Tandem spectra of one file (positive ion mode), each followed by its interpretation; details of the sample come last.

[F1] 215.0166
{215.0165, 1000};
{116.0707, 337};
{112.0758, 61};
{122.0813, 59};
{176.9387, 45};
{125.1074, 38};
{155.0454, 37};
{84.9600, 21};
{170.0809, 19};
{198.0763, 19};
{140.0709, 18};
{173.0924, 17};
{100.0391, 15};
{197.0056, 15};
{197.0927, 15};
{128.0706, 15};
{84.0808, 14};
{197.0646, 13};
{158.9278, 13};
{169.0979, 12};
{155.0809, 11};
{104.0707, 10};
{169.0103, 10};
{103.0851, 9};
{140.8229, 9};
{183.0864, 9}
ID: Likely inorganic or metal-containing ion. This scan alone may not settle the call. Observed at 31 s.

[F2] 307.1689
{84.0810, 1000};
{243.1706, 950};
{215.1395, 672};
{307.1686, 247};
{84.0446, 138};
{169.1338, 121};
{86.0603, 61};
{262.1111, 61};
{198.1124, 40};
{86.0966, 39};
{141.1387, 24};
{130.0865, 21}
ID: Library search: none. Candidate ion formulas, none certain: C13H27N2O4S+ (98% of fragment height). Top candidate: [M+H]+ of C13H26N2O4S. Under C13H27N2O4S+: peaks explained: 262.1111 C11H20NO4S+, 243.1706 C12H23N2O3+, 215.1395 C10H19N2O3+, 169.1338 C9H17N2O+, 86.0603 C4H8NO+, 84.0810 C5H10N+, 84.0446 C4H6NO+. Observed at 66 s.

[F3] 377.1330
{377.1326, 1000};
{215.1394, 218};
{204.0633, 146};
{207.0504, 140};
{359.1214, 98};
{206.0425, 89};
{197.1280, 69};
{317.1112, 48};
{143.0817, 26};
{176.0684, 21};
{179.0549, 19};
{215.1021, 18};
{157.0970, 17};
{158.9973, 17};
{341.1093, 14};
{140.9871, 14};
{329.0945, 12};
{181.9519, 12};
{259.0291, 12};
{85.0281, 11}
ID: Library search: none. No formula scored well. Losses from the precursor: H2O to 359.1214, C2H4O2 to 317.1112. Small ions: 143.0817 C6H11N2O2+. Observed at 36 s.

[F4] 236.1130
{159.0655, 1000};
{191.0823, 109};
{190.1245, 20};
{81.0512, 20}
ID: Likely triacetin, CC(=O)OCC(COC(C)=O)OC(C)=O (C9H14O6, [M+NH4]+). This scan alone may not settle the call. Observed at 72 s.
Assigned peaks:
  159.0655 C7H11O4+
Possible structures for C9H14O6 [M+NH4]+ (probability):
  triacetin, CC(=O)OCC(COC(C)=O)OC(C)=O, p=76%
  1,1-diacetyloxypropan-2-yl acetate, CC(=O)OC(C)C(OC(C)=O)OC(C)=O, p=4%
  not listed, p=20%

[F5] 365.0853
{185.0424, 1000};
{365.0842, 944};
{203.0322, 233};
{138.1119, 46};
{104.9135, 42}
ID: Ion C15H18NaO9+, likely [M+Na]+ of C15H18O9; structure open. Observed at 76 s.
Assigned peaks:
  365.0842 C15H18NaO9+ precursor
  203.0322 C9H8NaO4+
  185.0424 C6H10NaO5+

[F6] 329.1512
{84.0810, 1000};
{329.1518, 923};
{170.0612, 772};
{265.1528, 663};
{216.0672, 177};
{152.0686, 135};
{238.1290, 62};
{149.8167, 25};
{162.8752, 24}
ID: Best ion formula, uncertain: C13H26N2NaO4S+. Observed at 66 s.
Assigned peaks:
  329.1518 C13H26N2NaO4S+ precursor
  265.1528 C12H22N2NaO3+
  216.0672 C7H15NNaO3S+
  152.0686 C6H11NNaO2+
  84.0810 C5H10N+

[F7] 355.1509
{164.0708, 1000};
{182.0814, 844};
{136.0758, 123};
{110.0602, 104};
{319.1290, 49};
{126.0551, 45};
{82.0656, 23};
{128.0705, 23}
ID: Best ion formula, uncertain: C16H23N2O7+. This ion alone may not settle the call. Observed at 43 s.
Assigned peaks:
  319.1290 C16H19N2O5+
  182.0814 C9H12NO3+
  164.0708 C9H10NO2+
  136.0758 C8H10NO+
  126.0551 C6H8NO2+
  110.0602 C6H8NO+

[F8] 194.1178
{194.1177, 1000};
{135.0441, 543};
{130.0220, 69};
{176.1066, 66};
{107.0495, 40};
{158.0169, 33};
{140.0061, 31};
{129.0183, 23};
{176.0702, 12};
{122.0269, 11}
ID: Ion C11H16NO2+, likely [M+H]+ of C11H15NO2; structure open. Observed at 33 s.
Assigned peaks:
  194.1177 C11H16NO2+ precursor
  176.1066 C11H14NO+
  135.0441 C8H7O2+
  107.0495 C7H7O+
Possible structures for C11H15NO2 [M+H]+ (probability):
  2-phenyl-2-(propylamino)acetic acid, CCCNC(C(=O)O)c1ccccc1, p=9%
  2-phenyl-2-(trimethylazaniumyl)acetate, C[N+](C)(C)C(C(=O)[O-])c1ccccc1, p=7%
  not listed, p=84%

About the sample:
Organism or sample type: Cucumis melo (melon)
Mass spectrometer: Q Exactive
Treatment: co-inoculation Pseudomonas chlororaphis 1606 + Bacillus subtilis triple mutant
Material: leaves
Time: 5 days
Data set: bacterized leaves
MassIVE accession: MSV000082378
